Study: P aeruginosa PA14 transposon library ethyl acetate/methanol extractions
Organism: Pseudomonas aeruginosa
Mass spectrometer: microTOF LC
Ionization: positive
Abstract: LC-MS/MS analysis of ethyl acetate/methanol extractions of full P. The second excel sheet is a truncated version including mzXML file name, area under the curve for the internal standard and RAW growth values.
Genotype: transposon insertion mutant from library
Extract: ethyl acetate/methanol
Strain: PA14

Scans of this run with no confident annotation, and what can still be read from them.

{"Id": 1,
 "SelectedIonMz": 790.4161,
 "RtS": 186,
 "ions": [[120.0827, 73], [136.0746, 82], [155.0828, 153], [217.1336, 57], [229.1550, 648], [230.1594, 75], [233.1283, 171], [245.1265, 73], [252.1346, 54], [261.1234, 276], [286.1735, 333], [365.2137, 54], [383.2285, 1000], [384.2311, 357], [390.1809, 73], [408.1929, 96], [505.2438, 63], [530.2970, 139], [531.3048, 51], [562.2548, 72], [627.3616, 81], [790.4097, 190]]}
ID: [M+H]+ of C41H55N7O9; a weak lead is CCC(C)C(NC(=O)C1CCCN1C(=O)CNC(=O)C1CCCN1C(=O)C(Cc1ccccc1)NC(=O)C1CCCN1C(=O)C(N)Cc1ccc(O)cc1)C(=O)O or something close to it.
Peak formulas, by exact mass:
  790.4097 C41H56N7O9+ (precursor)
  261.1234 C14H17N2O3+
  252.1346 C12H18N3O3+
  233.1283 C13H17N2O2+
  229.1550 C11H21N2O3+
  217.1336 C13H17N2O+
  155.0828 C7H11N2O2+
  136.0746 C8H10NO+
Candidates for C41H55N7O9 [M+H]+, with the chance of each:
  CCC(C)C(NC(=O)C1CCCN1C(=O)CNC(=O)C1CCCN1C(=O)C(Cc1ccccc1)NC(=O)C1CCCN1C(=O)C(N)Cc1ccc(O)cc1)C(=O)O, p=0.69
  other, p=0.31

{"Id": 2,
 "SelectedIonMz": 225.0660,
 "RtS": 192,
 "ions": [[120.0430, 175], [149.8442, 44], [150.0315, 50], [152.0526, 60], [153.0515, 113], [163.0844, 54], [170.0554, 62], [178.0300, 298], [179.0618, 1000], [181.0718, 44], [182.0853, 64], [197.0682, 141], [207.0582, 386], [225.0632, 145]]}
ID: [M+H]+ of C13H8N2O2, probably phenazine-1-carboxylic acid, O=C(O)c1cccc2nc3ccccc3nc12. A better scan would help confirm this.
Peak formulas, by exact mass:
  225.0632 C13H9N2O2+ (precursor)
  179.0618 C12H7N2+ (CH2O2 lost)
  120.0430 C7H6NO+
Candidates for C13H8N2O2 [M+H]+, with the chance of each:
  phenazine-1-carboxylic acid, O=C(O)c1cccc2nc3ccccc3nc12, p=0.79
  other, p=0.21

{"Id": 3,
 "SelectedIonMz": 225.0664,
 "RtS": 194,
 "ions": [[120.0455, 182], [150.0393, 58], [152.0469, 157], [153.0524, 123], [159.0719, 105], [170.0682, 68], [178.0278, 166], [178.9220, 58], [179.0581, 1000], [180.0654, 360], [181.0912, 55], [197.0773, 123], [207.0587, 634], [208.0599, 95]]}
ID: Best ion formula, uncertain: C13H9N2O2+. A better scan would help confirm this.

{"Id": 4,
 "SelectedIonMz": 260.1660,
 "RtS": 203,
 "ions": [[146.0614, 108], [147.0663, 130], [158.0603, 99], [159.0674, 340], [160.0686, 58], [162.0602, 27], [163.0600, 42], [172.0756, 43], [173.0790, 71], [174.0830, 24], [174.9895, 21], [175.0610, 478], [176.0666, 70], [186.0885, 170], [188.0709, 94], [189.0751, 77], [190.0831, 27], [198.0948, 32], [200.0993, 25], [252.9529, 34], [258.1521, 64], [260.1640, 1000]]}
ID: Likely calcium adduct ion: CaC15H26N+.

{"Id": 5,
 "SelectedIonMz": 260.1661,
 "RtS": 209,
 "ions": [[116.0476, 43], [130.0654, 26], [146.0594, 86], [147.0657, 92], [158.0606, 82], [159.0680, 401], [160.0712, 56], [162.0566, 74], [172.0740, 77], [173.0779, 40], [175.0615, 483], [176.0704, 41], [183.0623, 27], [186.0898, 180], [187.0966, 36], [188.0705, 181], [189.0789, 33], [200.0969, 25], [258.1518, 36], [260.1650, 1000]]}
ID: Likely calcium adduct ion: CaC15H26N+.

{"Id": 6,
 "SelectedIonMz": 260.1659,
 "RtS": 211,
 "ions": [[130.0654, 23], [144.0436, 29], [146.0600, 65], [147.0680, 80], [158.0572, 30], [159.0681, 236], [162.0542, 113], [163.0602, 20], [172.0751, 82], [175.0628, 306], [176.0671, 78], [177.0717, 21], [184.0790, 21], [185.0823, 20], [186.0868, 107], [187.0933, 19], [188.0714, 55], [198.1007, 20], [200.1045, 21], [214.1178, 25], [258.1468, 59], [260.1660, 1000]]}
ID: Likely calcium adduct ion: CaC15H26N+.

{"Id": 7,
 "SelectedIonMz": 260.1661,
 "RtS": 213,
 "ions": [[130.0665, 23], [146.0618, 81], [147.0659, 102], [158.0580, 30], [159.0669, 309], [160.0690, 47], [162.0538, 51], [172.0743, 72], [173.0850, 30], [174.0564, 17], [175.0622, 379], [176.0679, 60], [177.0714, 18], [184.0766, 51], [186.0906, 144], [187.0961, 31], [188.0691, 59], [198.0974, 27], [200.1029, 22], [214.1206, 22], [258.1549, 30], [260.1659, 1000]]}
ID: Likely calcium adduct ion: CaC15H26N+.

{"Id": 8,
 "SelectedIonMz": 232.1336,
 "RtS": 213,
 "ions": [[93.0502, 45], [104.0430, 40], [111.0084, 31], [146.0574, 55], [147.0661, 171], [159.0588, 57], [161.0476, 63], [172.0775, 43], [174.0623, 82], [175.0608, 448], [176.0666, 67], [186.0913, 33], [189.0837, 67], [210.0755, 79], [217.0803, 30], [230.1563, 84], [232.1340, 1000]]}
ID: Ion C14H18NO2+, likely [M+H]+ of C14H17NO2; structure open.
Peak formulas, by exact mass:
  232.1340 C14H18NO2+ (precursor)
  186.0913 C12H12NO+ (C2H6O lost)
  172.0775 C11H10NO+ (C3H8O lost)
Candidates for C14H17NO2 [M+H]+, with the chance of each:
  3-hydroxy-2-pentyl-1H-quinolin-4-one, CCCCCc1nc2ccccc2c(O)c1O (in silico), p=0.09
  1-pentylisoquinoline-6,7-diol, CCCCCc1nccc2cc(O)c(O)cc12, p=0.03
  other, p=0.88

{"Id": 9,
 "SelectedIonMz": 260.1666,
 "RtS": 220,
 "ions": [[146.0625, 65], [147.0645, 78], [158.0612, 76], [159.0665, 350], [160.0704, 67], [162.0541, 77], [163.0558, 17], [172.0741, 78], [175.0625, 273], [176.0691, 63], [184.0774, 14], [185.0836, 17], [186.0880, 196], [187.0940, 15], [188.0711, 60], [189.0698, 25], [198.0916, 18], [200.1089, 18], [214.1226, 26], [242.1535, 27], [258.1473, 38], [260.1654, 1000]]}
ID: Likely calcium adduct ion: CaC15H26N+.

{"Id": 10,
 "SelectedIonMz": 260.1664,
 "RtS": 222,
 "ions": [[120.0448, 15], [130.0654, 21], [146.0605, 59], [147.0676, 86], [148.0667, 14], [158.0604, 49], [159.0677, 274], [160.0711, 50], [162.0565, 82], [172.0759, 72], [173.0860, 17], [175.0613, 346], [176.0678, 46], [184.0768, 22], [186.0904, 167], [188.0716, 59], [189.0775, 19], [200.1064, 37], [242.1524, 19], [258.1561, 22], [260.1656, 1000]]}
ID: Likely calcium adduct ion: CaC15H26N+.

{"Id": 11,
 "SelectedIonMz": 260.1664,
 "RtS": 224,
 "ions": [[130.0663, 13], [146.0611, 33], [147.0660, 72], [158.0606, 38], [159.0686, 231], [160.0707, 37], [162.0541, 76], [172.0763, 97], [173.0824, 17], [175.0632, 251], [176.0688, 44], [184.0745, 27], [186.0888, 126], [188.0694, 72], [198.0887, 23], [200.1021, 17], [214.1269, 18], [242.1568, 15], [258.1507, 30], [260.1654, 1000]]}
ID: Likely calcium adduct ion: CaC15H26N+.

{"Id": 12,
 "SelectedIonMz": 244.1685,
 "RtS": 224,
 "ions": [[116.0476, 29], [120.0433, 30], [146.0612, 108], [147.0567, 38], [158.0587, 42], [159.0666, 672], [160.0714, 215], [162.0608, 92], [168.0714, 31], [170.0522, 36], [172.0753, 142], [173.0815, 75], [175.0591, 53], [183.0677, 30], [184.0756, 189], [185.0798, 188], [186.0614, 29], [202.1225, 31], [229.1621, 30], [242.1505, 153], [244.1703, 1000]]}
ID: Ion C16H22NO+, likely [M+H]+ of C16H21NO; structure open.
Peak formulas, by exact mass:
  244.1703 C16H22NO+ (precursor)
  202.1225 C13H16NO+ (C3H6 lost)
  172.0753 C11H10NO+ (C5H12 lost)
  158.0587 C10H8NO+ (C6H14 lost)
  146.0612 C9H8NO+ (C7H14 lost)
  120.0433 C7H6NO+
  116.0476 C8H6N+
Candidates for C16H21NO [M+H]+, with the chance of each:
  HHQ, CCCCCCCc1cc(=O)c2ccccc2[nH]1, p=0.13
  other, p=0.87

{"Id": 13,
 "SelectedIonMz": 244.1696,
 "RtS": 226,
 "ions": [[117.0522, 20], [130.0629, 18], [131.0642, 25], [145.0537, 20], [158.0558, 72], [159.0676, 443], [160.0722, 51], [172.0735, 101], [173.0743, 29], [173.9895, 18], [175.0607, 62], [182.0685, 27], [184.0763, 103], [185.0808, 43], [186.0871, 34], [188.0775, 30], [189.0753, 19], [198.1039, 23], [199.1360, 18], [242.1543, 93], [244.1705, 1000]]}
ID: HHQ, CCCCCCCc1cc(=O)c2ccccc2[nH]1; C16H21NO, [M+H]+. No standard was run.

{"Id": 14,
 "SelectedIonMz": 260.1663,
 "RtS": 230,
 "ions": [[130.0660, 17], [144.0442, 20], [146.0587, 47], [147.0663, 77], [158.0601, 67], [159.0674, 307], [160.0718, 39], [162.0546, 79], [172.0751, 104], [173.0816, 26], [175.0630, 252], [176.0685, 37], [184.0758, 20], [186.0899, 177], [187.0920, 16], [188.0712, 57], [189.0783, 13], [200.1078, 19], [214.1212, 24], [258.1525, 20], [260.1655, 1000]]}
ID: Likely calcium adduct ion: CaC15H26N+.

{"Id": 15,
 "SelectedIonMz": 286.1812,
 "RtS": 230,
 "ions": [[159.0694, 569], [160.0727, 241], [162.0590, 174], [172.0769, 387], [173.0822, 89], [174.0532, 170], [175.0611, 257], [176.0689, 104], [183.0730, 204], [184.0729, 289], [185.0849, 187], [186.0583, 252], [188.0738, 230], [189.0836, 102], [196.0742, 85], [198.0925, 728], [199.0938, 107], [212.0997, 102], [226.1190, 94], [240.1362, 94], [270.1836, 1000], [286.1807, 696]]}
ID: Ion C18H24NO2+, likely [M+H]+ of C18H23NO2; structure open.

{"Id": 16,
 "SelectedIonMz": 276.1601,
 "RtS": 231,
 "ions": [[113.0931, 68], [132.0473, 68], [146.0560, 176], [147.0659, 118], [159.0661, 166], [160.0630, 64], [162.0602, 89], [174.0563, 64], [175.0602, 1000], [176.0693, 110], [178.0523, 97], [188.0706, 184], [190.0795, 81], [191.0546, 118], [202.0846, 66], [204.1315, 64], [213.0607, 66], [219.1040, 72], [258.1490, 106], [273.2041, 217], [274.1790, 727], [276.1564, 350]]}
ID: Ion C16H22NO3+, likely [M+H]+ of C16H21NO3; structure open. Some main peaks are unassigned, so the spectrum may be mixed.

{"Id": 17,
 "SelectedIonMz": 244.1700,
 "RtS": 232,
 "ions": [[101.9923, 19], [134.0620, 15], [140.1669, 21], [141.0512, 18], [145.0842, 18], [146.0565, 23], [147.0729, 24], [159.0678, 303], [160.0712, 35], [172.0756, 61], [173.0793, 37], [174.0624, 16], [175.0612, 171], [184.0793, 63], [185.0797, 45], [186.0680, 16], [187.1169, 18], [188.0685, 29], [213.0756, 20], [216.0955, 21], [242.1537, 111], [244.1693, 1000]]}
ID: Best ion formula, uncertain: C16H22NO+. A better scan would help confirm this.

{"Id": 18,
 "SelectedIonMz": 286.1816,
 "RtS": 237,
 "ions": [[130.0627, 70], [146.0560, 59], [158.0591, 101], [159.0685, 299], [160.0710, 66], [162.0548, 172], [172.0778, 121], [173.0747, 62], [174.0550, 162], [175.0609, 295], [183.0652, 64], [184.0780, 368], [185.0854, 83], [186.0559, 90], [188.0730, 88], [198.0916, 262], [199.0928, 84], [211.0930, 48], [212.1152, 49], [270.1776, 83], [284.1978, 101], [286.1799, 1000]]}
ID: Composition C18H24NO2+; not identified further.
Peak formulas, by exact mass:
  286.1799 C18H24NO2+ (precursor)
  198.0916 C13H12NO+ (C5H12O lost)
  186.0559 C11H8NO2+
  174.0550 C10H8NO2+
  162.0548 C9H8NO2+
  158.0591 C10H8NO+

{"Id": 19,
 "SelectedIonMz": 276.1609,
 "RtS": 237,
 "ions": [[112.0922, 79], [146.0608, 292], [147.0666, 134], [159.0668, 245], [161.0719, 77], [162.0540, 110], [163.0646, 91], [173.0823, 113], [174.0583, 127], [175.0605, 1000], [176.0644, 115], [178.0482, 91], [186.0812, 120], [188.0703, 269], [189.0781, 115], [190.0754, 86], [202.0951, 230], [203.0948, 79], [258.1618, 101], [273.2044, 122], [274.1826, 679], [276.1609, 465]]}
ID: Ion C16H22NO3+, likely [M+H]+ of C16H21NO3; structure open. Some main peaks are unassigned, so the spectrum may be mixed.

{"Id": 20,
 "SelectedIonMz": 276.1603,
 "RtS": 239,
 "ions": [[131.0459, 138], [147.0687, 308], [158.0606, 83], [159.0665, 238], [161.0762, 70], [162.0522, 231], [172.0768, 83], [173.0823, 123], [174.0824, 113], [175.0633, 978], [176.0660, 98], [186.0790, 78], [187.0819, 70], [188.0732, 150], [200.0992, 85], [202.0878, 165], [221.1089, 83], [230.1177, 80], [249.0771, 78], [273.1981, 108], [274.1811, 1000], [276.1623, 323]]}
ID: Best ion formula, uncertain: C16H22NO3+.
Peak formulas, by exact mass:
  276.1623 C16H22NO3+ (precursor)
  230.1177 C14H16NO2+ (C2H6O lost)
  202.0878 C12H12NO2+ (C4H10O lost)
  172.0768 C11H10NO+
  158.0606 C10H8NO+

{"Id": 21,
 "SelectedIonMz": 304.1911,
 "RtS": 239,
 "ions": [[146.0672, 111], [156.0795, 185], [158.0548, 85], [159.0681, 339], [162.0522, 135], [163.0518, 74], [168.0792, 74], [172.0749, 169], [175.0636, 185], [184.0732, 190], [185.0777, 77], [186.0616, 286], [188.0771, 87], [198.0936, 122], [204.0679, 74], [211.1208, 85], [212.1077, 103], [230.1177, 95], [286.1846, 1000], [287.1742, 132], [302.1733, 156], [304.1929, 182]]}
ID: Best ion formula, uncertain: C18H26NO3+. A better scan would help confirm this.

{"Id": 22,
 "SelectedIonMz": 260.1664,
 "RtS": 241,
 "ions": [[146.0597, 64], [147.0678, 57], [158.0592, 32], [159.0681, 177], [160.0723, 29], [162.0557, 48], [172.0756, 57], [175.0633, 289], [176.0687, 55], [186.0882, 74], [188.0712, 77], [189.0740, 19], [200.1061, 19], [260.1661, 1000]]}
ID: Likely calcium adduct ion: CaC15H26N+.
